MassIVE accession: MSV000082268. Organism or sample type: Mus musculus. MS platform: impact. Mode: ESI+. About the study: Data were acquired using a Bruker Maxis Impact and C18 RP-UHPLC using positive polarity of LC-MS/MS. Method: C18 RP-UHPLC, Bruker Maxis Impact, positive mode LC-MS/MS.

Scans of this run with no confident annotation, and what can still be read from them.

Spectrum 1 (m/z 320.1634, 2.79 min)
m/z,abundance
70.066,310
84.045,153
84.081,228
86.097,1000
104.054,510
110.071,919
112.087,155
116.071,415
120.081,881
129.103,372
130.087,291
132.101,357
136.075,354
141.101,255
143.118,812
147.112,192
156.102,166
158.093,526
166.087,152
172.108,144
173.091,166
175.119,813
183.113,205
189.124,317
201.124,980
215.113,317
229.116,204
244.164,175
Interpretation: Ion C13H26N3O4S+, likely [M+H]+ of C13H25N3O4S; structure open. This scan alone may not settle the call.
Peak assignments: 84.045: C4H6NO+; 84.081: C5H10N+; 86.097: C5H12N+; 104.054: C4H10NS+; 110.071: C5H8N3+; 112.087: C5H10N3+; 116.071: C5H10NO2+; 130.087: C6H12NO2+; 132.101: C6H14NO2+; 141.101: C7H13N2O+; 143.118: C7H15N2O+; 156.102: C8H14NO2+; 158.093: C6H12N3O2+; 166.087: C9H12NO2+; 172.108: C7H14N3O2+; 183.113: C9H15N2O2+; 189.124: C8H17N2O3+; 201.124: C9H17N2O3+

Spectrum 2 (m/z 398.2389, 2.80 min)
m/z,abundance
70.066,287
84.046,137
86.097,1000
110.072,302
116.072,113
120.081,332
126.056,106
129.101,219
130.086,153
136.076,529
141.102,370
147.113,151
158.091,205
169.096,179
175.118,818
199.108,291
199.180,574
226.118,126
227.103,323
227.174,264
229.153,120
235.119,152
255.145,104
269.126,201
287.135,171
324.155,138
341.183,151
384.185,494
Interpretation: Low-mass fragments fit 141.102 C7H13N2O+, 130.086 C6H12NO2+, 86.097 C5H12N+. Commonly read as 86.097 (leucine or isoleucine immonium), though other structures fit. No confident formula. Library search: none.

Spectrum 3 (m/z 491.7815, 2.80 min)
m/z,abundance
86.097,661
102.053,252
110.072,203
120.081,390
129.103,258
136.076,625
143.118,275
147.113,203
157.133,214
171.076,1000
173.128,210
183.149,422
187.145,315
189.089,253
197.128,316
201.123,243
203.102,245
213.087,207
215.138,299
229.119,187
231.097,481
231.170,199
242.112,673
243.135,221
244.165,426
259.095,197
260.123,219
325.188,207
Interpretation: Low-mass fragments fit 171.076 C7H11N2O3+, 143.118 C7H15N2O+, 86.097 C5H12N+. Commonly read as 86.097 (leucine or isoleucine immonium), though other structures fit. No confident formula. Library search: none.

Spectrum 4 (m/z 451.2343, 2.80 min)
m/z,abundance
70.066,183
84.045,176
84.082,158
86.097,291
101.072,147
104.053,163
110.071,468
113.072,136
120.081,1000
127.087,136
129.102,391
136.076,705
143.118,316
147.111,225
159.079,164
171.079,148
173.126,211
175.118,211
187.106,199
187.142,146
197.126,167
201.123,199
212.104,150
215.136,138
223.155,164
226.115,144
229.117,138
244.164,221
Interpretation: Low-mass fragments fit 143.118 C7H15N2O+, 127.087 C6H11N2O+, 110.071 C5H8N3+, 101.072 C4H9N2O+, 86.097 C5H12N+, 84.045 C4H6NO+. Commonly read as 110.071 (histidine immonium), 86.097 (leucine or isoleucine immonium), 84.045 (glutamate or glutamine fragment), though other structures fit. No confident formula. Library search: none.

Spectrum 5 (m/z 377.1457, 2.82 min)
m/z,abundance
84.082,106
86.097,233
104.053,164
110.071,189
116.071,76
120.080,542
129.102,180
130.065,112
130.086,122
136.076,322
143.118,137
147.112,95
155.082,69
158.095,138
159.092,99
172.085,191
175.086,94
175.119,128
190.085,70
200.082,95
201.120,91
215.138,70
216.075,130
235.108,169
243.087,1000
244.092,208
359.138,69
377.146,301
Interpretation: Tentatively Riboflavin, Cc1cc2nc3c(=O)[nH]c(=O)nc-3n(CC(O)C(O)C(O)CO)c2cc1C (C17H20N4O6, [M+H]+). Class: Pteridines and derivatives.
Structure candidates for C17H20N4O6 [M+H]+, most likely first: Riboflavin, Cc1cc2nc3c(=O)[nH]c(=O)nc-3n(CC(O)C(O)C(O)CO)c2cc1C (60%); Cc1cc2nc3[nH]c(=O)n(CC(O)C(O)C(O)CO)c(=O)c3nc2cc1C (9%); Cc1cc2nc(-c3nnco3)c(=O)n(CC(O)C(O)C(O)CO)c2cc1C (8%); Cc1cccc2c1nc1c(=O)n(C)c(=O)nc-1n2CC(O)C(O)C(O)CO (6%); not listed (17%)
Peak assignments: 86.097: C5H12N+; 110.071: C5H8N3+; 116.071: C5H10NO2+; 130.065: C9H8N+; 130.086: C6H12NO2+; 143.118: C7H15N2O+; 155.082: C7H11N2O2+; 159.092: C10H11N2+; 175.086: C10H11N2O+; 200.082: C11H10N3O+; 235.108: C12H15N2O3+; 377.146: precursor

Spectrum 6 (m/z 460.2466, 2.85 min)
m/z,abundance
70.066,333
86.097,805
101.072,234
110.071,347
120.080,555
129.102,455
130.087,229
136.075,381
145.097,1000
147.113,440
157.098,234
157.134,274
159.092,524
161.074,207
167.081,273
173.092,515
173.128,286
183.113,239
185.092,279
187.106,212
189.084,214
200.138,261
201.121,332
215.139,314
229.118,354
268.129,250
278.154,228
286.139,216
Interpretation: Low-mass fragments fit 173.092 C7H13N2O3+, 159.092 C10H11N2+, 157.134 C8H17N2O+, 145.097 C6H13N2O2+, 110.071 C5H8N3+, 86.097 C5H12N+. Commonly read as 159.092 (tryptophan immonium), 110.071 (histidine immonium), 86.097 (leucine or isoleucine immonium), though other structures fit. No confident formula. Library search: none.

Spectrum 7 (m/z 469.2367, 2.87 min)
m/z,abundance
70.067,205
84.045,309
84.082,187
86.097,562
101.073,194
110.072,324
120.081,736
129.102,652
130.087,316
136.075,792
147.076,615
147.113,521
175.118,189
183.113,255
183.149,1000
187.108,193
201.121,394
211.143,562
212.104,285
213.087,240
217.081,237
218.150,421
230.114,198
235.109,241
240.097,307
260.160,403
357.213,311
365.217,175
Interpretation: Low-mass fragments fit 147.076 C5H11N2O3+, 86.097 C5H12N+, 84.045 C4H6NO+. Commonly read as 86.097 (leucine or isoleucine immonium), 84.045 (glutamate or glutamine fragment), though other structures fit. Formula candidates: C23H37N2O6S+ 0.10. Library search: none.

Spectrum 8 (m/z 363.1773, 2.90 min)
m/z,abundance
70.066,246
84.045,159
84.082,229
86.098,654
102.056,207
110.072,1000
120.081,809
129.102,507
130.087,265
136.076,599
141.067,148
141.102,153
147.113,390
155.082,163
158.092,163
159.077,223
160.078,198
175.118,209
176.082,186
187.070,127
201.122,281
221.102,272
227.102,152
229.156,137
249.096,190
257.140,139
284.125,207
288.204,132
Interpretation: Tentatively Thyrotropin releasing hormone, NC(=O)C1CCCN1C(=O)C(Cc1cnc[nH]1)NC(=O)C1CCC(=O)N1 or a related isomer (C16H22N6O4, [M+H]+).
Structure candidates for C16H22N6O4 [M+H]+, most likely first: Thyrotropin releasing hormone, NC(=O)C1CCCN1C(=O)C(Cc1cnc[nH]1)NC(=O)C1CCC(=O)N1 (51%); not listed (49%)
Peak assignments: 84.045: C4H6NO+; 110.072: C5H8N3+; 130.087: C6H12NO2+; 141.067: C6H9N2O2+; 141.102: C7H13N2O+; 155.082: C7H11N2O2+; 158.092: C6H12N3O2+; 159.077: C6H11N2O3+; 176.082: C9H10N3O+; 187.070: C5H9N5O3+•; 227.102: C10H15N2O4+; 257.140: C14H17N4O+
